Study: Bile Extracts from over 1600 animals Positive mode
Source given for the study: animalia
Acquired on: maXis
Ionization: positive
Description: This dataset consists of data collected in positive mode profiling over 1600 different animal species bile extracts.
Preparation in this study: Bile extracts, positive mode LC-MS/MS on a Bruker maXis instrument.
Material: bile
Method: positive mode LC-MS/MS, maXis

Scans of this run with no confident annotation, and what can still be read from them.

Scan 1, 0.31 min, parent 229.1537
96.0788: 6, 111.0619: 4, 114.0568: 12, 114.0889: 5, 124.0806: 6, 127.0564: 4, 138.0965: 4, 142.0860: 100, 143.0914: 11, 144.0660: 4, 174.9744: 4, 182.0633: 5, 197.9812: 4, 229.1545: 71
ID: Tentatively Tmap, CC(C(=O)N1CCCC1C(=O)[O-])[N+](C)(C)C (C11H20N2O3, [M+H]+). This scan alone may not settle the call. (p = 0.67).
Assigned peaks: 142.0860 C7H12NO2+ (loss of C4H9NO) | 229.1545 C11H21N2O3+ precursor
Structure candidates for C11H20N2O3 [M+H]+, most likely first: Tmap, CC(C(=O)N1CCCC1C(=O)[O-])[N+](C)(C)C 67% | none of these 33%

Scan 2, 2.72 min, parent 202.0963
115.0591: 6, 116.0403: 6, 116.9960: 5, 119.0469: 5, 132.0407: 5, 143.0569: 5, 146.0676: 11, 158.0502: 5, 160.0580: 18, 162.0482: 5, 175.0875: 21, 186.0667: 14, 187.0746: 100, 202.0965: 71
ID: Ion formula probably C11H12N3O+. This scan alone may not settle the call. (p = 0.78).
Assigned peaks: 175.0875 C10H11N2O+ (loss of HCN) | 186.0667 C10H8N3O+ (loss of CH4) | 202.0965 C11H12N3O+ precursor

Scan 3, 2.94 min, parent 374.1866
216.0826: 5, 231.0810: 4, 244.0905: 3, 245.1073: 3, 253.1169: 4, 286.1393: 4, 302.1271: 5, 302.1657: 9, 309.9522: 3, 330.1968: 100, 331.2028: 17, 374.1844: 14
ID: Ion C20H25FN3O3+, likely [M+H]+ of C20H24FN3O3; structure open. This scan alone may not settle the call. (p = 0.83).
Assigned peaks: 216.0826 C13H11FNO+ | 302.1271 C16H17FN3O2+ (loss of C4H8O) | 330.1968 C19H25FN3O+ (loss of CO2) | 374.1844 C20H25FN3O3+ precursor

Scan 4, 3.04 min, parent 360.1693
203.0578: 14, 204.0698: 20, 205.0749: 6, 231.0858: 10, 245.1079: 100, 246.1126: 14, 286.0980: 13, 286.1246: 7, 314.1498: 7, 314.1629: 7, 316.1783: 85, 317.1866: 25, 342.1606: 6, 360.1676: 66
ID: Tentatively Enrofloxacin, CCN1CCN(c2cc3c(cc2F)c(=O)c(C(=O)O)cn3C2CC2)CC1 (C19H22FN3O3, [M+H]+). This scan alone may not settle the call. (p = 0.56).
Assigned peaks: 286.0980 C15H13FN3O2+ (loss of C4H10O) | 286.1246 C17H17FNO2+ (loss of C2H6N2O) | 314.1498 C17H20N3O3+ (loss of C2H3F) | 342.1606 C19H21FN3O2+ (loss of H2O) | 360.1676 C19H23FN3O3+ precursor
Structure candidates for C19H22FN3O3 [M+H]+, most likely first: Enrofloxacin, CCN1CCN(c2cc3c(cc2F)c(=O)c(C(=O)O)cn3C2CC2)CC1 56% | Grepafloxacin, Cc1c(F)c(N2CCNC(C)C2)cc2c1c(=O)c(C(=O)O)cn2C1CC1 20% | CCN1CCN(c2cc3c(c(C(=O)O)c2F)c(=O)ccn3C2CC2)CC1 3% | none of these 21%

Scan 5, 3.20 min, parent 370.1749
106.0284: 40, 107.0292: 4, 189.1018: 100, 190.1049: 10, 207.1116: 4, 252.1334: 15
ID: Ion C20H24N3O4+, likely [M+H]+ of C20H23N3O4; structure open. (p = 0.82).
Assigned peaks: 106.0284 C6H4NO+ | 189.1018 C11H13N2O+ | 252.1334 C12H18N3O3+
Structure candidates for C20H23N3O4 [M+H]+, most likely first: O=C(Cc1ccccc1)NC(CCCCNC(=O)c1cccnc1)C(=O)O (in silico) 14% | none of these 86%

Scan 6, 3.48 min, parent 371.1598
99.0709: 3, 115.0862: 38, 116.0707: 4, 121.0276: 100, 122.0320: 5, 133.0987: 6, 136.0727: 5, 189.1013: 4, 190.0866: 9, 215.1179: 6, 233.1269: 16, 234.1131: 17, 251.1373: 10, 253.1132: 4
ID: Ion formula probably C20H23N2O5+. (p = 0.55).
Assigned peaks: 115.0862 C5H11N2O+ | 116.0707 C5H10NO2+ | 121.0276 C7H5O2+ | 190.0866 C11H12NO2+ | 215.1179 C13H15N2O+ | 233.1269 C13H17N2O2+ | 234.1131 C13H16NO3+ | 251.1373 C13H19N2O3+

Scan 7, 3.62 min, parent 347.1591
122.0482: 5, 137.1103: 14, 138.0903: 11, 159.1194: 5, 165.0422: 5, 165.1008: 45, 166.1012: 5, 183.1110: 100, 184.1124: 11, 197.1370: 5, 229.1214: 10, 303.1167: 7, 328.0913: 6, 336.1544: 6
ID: Ion C18H23N2O5+, likely [M+H]+ of C18H22N2O5; structure open. This scan alone may not settle the call. (p = 0.87).
Assigned peaks: 138.0903 C8H12NO+ | 165.1008 C9H13N2O+ | 183.1110 C9H15N2O2+ | 229.1214 C15H17O2+

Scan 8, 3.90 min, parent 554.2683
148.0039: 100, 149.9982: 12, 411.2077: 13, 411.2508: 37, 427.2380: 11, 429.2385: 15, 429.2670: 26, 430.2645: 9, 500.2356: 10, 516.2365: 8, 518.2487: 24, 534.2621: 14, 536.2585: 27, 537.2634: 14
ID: Ion C26H45NNaO8S+, likely [M+Na]+ of C26H45NO8S; structure open. Class: Steroids and steroid derivatives. This scan alone may not settle the call. (p = 0.92).
Assigned peaks: 149.9982 C5H5NNaOS+ | 430.2645 C22H40NO5S+
